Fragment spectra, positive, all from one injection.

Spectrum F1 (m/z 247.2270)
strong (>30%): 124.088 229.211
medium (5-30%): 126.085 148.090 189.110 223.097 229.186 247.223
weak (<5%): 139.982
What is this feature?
Best ion formula, uncertain: C14H31O3+. A better scan would help confirm this. Eluted at 418 s.

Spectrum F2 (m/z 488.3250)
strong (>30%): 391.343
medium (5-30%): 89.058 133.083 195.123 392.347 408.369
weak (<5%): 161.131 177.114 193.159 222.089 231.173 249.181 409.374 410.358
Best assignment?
Tentatively CCCCCCCCCCCCCCOCCOCCOCCOCCOS(=O)(=O)O or a related isomer (C22H46O8S, [M+NH4]+). Class: Organic sulfuric acids and derivatives. (p = 0.60). Eluted at 409 s.
Fragment ions: m/z 391.343 C22H47O5+ (loss of H3NO3S); m/z 195.123 C8H19O5+
Ranked candidates for C22H46O8S [M+NH4]+: CCCCCCCCCCCCCCOCCOCCOCCOCCOS(=O)(=O)O (60%); something else (40%)

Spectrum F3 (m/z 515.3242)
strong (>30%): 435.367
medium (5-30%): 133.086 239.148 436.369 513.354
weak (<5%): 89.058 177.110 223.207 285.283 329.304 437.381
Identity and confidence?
Tentatively CCCCCCCCCCCCCCOCCOCCOCCOCCOCCOS(=O)(=O)O or a related isomer (C24H50O9S, [M+H]+). Class: Organic sulfuric acids and derivatives. (p = 0.62). Eluted at 414 s.
Fragment ions: m/z 435.367 C24H51O6+ (loss of SO3); m/z 239.148 C10H23O6+; m/z 133.086 C6H13O3+
Ranked candidates for C24H50O9S [M+H]+: CCCCCCCCCCCCCCOCCOCCOCCOCCOCCOS(=O)(=O)O (62%); something else (38%)

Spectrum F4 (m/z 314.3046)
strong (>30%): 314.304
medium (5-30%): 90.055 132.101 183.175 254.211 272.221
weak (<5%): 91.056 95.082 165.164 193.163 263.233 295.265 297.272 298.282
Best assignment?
Best ion formula, uncertain: C19H40NO2+. Eluted at 421 s.

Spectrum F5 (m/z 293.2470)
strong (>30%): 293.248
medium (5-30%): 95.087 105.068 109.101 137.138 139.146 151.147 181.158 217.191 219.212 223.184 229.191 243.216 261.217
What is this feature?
Composition C19H33O2+; not identified further. Eluted at 410 s.

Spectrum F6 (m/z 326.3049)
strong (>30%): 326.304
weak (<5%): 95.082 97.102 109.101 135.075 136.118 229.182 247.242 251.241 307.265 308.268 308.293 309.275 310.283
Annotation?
Composition C20H40NO2+; not identified further. Eluted at 420 s.

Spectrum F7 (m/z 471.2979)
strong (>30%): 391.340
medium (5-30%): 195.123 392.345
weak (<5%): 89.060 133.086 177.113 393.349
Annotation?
[M+H]+ of C22H46O8S; probably CCCCCCCCCCCCCCOCCOCCOCCOCCOS(=O)(=O)O or a near isomer. Class: Organic sulfuric acids and derivatives. (p = 0.72). Eluted at 405 s.
Fragment ions: m/z 391.340 C22H47O5+ (loss of SO3); m/z 195.123 C8H19O5+; m/z 133.086 C6H13O3+
Ranked candidates for C22H46O8S [M+H]+: CCCCCCCCCCCCCCOCCOCCOCCOCCOS(=O)(=O)O (72%); something else (28%)

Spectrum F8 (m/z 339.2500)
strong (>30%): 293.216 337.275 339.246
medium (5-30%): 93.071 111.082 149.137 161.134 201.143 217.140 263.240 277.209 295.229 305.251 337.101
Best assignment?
By mass alone: 93.071 C7H9+. Eluted at 410 s.

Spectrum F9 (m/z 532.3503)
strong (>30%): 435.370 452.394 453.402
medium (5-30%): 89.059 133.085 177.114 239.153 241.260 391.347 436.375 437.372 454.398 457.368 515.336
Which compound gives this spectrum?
Tentatively CCCCCCCCCCCCCCOCCOCCOCCOCCOCCOS(=O)(=O)O or a related isomer (C24H50O9S, [M+NH4]+). Eluted at 411 s.

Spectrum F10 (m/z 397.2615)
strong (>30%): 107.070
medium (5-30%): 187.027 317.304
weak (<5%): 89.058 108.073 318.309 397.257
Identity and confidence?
Tentatively 2-(2-pentadecoxyethoxy)ethyl hydrogen sulfate, CCCCCCCCCCCCCCCOCCOCCOS(=O)(=O)O or a related isomer (C19H40O6S, [M+H]+). (p = 0.62). Eluted at 420 s.
Fragment ions: m/z 397.257 C19H41O6S+ (precursor); m/z 317.304 C19H41O3+ (loss of SO3); m/z 187.027 C4H11O6S+; m/z 107.070 C4H11O3+
Ranked candidates for C19H40O6S [M+H]+: 2-(2-pentadecoxyethoxy)ethyl hydrogen sulfate, CCCCCCCCCCCCCCCOCCOCCOS(=O)(=O)O (62%); something else (38%)

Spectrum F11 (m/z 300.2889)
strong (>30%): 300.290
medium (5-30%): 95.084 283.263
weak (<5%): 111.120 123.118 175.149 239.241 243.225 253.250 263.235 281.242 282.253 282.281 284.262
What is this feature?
Composition C18H38NO2+; not identified further. Eluted at 405 s.

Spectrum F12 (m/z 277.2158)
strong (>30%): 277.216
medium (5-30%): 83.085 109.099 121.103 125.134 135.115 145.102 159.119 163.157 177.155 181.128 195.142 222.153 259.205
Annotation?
Composition C18H29O2+; not identified further. Eluted at 410 s.

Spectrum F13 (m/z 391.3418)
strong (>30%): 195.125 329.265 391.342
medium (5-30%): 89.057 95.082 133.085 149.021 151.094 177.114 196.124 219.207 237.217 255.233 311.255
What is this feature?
Best ion formula, uncertain: C22H47O5+. A better scan would help confirm this. Eluted at 409 s.

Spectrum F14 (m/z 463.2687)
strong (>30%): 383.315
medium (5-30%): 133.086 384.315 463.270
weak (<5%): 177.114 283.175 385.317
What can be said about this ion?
[M+Na]+ of C21H44O7S; probably 2-[2-(2-pentadecoxyethoxy)ethoxy]ethyl hydrogen sulfate, CCCCCCCCCCCCCCCOCCOCCOCCOS(=O)(=O)O or a near isomer. Class: Organic sulfuric acids and derivatives. (p = 0.70). Eluted at 421 s.
Fragment ions: m/z 463.270 C21H44NaO7S+ (precursor); m/z 383.315 C21H44NaO4+ (loss of SO3); m/z 283.175 C12H27O7+; m/z 133.086 C6H13O3+
Ranked candidates for C21H44O7S [M+Na]+: 2-[2-(2-pentadecoxyethoxy)ethoxy]ethyl hydrogen sulfate, CCCCCCCCCCCCCCCOCCOCCOCCOS(=O)(=O)O (70%); something else (30%)

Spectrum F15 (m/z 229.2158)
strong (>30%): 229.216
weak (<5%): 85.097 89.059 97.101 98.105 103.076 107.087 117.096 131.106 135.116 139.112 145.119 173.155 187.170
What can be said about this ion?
C14H29O2+; most likely C14H28O2 as [M+H]+. No structure assigned. Eluted at 418 s.

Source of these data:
Sample origin: Homo sapiens
Acquired on: maXis
Preparation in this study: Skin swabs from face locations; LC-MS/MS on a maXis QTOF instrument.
This injection: material: facial skin swab; treatment: Colgate facial cleanser; time: day 14, 4 hours after use
Title: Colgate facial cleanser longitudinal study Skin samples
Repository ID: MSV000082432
